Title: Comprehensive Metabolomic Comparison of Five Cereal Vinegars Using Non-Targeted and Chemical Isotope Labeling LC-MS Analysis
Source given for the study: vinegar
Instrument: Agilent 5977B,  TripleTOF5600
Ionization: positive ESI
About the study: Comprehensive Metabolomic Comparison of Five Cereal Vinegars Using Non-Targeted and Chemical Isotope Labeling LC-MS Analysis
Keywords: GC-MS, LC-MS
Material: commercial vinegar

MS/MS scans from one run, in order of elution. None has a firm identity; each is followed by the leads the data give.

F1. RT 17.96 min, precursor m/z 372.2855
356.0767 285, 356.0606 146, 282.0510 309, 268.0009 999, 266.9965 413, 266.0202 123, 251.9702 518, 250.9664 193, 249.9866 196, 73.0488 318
Ion formula probably C19H38N3O4+. This scan alone may not settle the call. Much of the strong signal is not assigned to this ion.

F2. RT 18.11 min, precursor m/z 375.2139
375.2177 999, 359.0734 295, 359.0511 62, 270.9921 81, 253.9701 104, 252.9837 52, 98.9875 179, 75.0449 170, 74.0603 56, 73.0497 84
Ion formula probably C20H32NaO5+. Another ion of the same compound would help confirm this.

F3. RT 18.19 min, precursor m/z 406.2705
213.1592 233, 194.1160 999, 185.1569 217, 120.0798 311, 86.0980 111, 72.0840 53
Ion formula probably C22H36N3O4+. This scan alone may not settle the call.

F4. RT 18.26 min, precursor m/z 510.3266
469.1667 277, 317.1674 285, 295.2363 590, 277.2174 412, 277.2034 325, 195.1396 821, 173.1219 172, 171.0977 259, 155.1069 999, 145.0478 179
Ion formula probably C24H48NO10+.
Peak formulas, by exact mass: 155.1069 C9H15O2+; 195.1396 C12H19O2+; 277.2174 C18H29O2+

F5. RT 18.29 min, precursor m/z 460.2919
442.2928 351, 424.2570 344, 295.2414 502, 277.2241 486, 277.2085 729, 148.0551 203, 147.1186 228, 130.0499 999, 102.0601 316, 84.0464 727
Fragments with one fitting formula: 130.0499 C5H8NO3+.

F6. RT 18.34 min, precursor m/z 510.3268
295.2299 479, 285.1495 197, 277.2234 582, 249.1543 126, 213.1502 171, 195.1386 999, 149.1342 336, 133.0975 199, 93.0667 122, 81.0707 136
Ion formula probably C24H48NO10+. This scan alone may not settle the call.
Peak formulas, by exact mass: 81.0707 C6H9+; 195.1386 C12H19O2+; 213.1502 C12H21O3+

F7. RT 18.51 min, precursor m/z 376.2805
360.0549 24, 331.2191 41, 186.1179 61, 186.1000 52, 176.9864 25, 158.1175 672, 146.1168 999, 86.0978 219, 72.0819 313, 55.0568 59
Fragments with one fitting formula: 86.0978 C5H12N+, 72.0819 C4H10N+. Commonly read as 86.0978 (leucine or isoleucine immonium), though other structures fit. Tentative formulas, best first: C18H38N3O5+ (score 0.11, explains 67%).

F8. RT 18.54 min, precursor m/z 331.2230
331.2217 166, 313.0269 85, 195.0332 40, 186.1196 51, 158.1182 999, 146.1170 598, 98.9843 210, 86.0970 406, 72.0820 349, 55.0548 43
Likely formula C16H30N2O5 ([M+H]+, ion C16H31N2O5+). This scan alone may not settle the call.
Peak formulas, by exact mass: 55.0548 C4H7+; 72.0820 C4H10N+; 86.0970 C5H12N+; 146.1170 C7H16NO2+; 158.1182 C8H16NO2+; 331.2217 C16H31N2O5+ (precursor)

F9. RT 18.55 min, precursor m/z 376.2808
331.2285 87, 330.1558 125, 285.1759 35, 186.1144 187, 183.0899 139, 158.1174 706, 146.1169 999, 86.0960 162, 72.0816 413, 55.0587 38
Fragments with one fitting formula: 86.0960 C5H12N+, 72.0816 C4H10N+. Commonly read as 86.0960 (leucine or isoleucine immonium), though other structures fit. Tentative formulas, best first: C18H38N3O5+ (score 0.43, explains 73%).

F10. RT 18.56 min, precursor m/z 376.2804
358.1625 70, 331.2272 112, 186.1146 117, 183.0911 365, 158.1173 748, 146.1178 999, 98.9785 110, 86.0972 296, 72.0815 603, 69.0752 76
Fragments with one fitting formula: 86.0972 C5H12N+, 72.0815 C4H10N+. Commonly read as 86.0972 (leucine or isoleucine immonium), though other structures fit. Tentative formulas, best first: C18H38N3O5+ (score 0.35, explains 57%).

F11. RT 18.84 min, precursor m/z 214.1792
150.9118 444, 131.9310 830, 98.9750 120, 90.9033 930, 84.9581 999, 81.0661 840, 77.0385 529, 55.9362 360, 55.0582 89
Ion formula probably C12H24NO2+. This scan alone may not settle the call. Much of the strong signal is not assigned to this ion.

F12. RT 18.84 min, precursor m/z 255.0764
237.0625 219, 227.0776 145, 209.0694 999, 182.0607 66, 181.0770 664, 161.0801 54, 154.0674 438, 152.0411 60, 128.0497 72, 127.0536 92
Composition C14H11N2O3+; not identified further. This scan alone may not settle the call.

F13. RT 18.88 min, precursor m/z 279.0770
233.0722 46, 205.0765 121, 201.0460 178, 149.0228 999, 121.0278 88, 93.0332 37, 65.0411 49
Neutral losses: C2H2O3 to 205.0765. Tentative formulas, best first: C16H11N2O3+ (score 0.81, explains 86%). The first would be C16H10N2O3 as [M+H]+. If C16H11N2O3+: fragment formulas: 233.0722 C15H9N2O+, 205.0765 C14H9N2+, 149.0228 C8H5O3+, 121.0278 C7H5O2+.

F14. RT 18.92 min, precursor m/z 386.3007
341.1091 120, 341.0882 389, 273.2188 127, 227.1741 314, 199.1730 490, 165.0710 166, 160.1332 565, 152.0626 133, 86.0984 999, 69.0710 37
Composition C20H40N3O4+; not identified further. This scan alone may not settle the call. Much of the strong signal is not assigned to this ion.

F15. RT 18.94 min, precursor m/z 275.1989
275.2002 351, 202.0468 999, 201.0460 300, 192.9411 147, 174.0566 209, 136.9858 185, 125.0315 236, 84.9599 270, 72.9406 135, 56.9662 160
Ion formula probably C18H27O2+. This scan alone may not settle the call. Much of the strong signal is not assigned to this ion.

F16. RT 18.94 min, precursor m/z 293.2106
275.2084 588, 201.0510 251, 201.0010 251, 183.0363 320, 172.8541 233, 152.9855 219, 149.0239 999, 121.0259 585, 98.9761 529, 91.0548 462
Composition C18H29O3+; not identified further. This scan alone may not settle the call.

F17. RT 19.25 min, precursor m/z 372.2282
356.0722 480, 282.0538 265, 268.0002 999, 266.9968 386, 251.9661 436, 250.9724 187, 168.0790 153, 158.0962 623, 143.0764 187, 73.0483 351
Ion formula probably C21H30N3O3+. Much of the strong signal is not assigned to this ion.

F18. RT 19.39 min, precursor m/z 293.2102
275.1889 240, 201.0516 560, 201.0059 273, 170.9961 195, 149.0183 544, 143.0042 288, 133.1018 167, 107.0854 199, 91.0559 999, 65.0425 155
Composition C18H29O3+; not identified further. This scan alone may not settle the call. Much of the strong signal is not assigned to this ion.

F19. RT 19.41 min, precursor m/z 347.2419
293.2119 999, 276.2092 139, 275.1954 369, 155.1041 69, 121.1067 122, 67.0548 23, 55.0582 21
Tentatively Phloionic acid, O=C(O)CCCCCCCC(O)C(O)CCCCCCCC(=O)O or a related isomer (C18H34O6, [M+H]+).
Peak formulas, by exact mass: 276.2092 C18H28O2+•; 293.2119 C18H29O3+ loss of 3 H2O
Possible structures for C18H34O6 [M+H]+ (probability): Phloionic acid, O=C(O)CCCCCCCC(O)C(O)CCCCCCCC(=O)O 0.65; something else 0.35

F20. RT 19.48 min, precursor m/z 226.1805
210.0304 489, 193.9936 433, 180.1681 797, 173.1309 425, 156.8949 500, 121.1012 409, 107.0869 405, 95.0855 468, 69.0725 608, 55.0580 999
Ion formula probably C13H24NO2+. Much of the strong signal is not assigned to this ion.

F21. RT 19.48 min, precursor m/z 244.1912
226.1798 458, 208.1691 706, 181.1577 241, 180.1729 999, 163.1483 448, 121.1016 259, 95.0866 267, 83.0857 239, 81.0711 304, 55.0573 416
Likely formula C13H25NO3 ([M+H]+, ion C13H26NO3+). Class: Fatty Acyls.
Peak formulas, by exact mass: 81.0711 C6H9+; 83.0857 C6H11+; 95.0866 C7H11+; 121.1016 C9H13+; 163.1483 C12H19+ loss of CH7NO3; 208.1691 C13H22NO+ loss of 2 H2O; 226.1798 C13H24NO2+ loss of H2O
Possible structures for C13H25NO3 [M+H]+ (probability): 13-amino-13-oxotridecanoic acid, NC(=O)CCCCCCCCCCCC(=O)O (in silico) 0.21; something else 0.79

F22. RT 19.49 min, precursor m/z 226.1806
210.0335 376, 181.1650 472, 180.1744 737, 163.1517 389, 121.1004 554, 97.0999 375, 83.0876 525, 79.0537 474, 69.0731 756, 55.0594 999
Composition C13H24NO2+; not identified further. This scan alone may not settle the call. Much of the strong signal is not assigned to this ion.

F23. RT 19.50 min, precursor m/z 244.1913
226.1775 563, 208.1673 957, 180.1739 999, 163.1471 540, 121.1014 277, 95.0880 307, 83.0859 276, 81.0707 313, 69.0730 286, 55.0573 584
Composition C13H26NO3+; not identified further. This scan alone may not settle the call.

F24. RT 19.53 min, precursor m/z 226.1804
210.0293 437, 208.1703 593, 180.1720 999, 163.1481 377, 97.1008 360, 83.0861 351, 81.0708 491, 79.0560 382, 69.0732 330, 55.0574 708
Composition C13H24NO2+; not identified further.

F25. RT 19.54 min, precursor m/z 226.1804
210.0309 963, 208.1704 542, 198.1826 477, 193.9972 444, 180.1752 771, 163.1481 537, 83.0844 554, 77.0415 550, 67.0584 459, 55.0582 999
Composition C13H24NO2+; not identified further. This scan alone may not settle the call. Much of the strong signal is not assigned to this ion.

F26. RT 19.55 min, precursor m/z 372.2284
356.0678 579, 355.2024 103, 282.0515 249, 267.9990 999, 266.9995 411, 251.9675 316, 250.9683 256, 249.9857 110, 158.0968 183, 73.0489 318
Ion formula probably C21H30N3O3+. Much of the strong signal is not assigned to this ion.

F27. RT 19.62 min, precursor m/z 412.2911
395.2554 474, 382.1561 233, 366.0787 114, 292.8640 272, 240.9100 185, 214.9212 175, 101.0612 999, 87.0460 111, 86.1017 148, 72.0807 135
Fragments with one fitting formula: 72.0807 C4H10N+.

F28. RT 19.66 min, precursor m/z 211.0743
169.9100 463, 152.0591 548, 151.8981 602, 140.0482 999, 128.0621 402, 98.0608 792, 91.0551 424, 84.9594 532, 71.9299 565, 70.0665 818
Fragments with one fitting formula: 91.0551 C7H7+. Commonly read as 91.0551 (benzyl or tropylium), though other structures fit.

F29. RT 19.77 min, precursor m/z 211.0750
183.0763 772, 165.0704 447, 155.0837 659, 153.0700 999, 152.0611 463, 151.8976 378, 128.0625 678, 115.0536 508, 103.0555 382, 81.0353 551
Composition C14H11O2+; not identified further. Another ion of the same compound would help confirm this.

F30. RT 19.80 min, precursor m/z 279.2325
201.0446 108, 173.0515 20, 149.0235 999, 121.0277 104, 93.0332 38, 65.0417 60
Composition C18H31O2+; not identified further. This scan alone may not settle the call. Much of the strong signal is not assigned to this ion.

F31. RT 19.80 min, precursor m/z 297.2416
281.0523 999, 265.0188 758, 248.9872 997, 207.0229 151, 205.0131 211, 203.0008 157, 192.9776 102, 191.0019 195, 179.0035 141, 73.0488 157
Reads as siloxane background ion.

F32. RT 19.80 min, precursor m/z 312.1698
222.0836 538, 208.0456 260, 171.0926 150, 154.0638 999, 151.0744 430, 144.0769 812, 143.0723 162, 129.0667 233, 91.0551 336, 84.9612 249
Ion formula probably C18H22N3O2+.
Peak formulas, by exact mass: 91.0551 C7H7+; 129.0667 C5H9N2O2+; 143.0723 C10H9N+•; 144.0769 C5H10N3O2+; 151.0744 C7H9N3O+•; 171.0926 C11H11N2+

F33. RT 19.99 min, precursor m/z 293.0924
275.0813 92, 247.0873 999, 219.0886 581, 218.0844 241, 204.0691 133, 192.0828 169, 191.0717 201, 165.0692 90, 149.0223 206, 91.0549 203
Neutral losses: CH2O2 to 247.0873. Fragments with one fitting formula: 91.0549 C7H7+. Commonly read as 91.0549 (benzyl or tropylium), though other structures fit.

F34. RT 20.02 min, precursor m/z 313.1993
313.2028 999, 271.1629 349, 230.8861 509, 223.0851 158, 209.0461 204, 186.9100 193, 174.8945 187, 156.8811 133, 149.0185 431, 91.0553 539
Fragments with one fitting formula: 91.0553 C7H7+. Commonly read as 91.0553 (benzyl or tropylium), though other structures fit.
